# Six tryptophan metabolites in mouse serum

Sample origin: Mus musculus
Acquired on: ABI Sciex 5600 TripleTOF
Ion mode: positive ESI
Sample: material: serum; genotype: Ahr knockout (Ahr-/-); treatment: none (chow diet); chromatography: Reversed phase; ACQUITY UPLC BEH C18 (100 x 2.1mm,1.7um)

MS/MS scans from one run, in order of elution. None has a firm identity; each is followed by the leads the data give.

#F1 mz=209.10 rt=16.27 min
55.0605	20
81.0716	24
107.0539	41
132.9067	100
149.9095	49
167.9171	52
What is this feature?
Reads as inorganic or metal-containing ion. This scan alone may not settle the call.

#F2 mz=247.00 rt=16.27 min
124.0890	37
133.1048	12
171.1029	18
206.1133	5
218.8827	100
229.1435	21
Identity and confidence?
Reads as inorganic or metal-containing ion. This scan alone may not settle the call.

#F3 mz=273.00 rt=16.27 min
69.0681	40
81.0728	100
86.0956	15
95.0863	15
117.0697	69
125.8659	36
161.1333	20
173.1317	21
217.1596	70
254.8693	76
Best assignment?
Reads as inorganic or metal-containing ion. This scan alone may not settle the call.
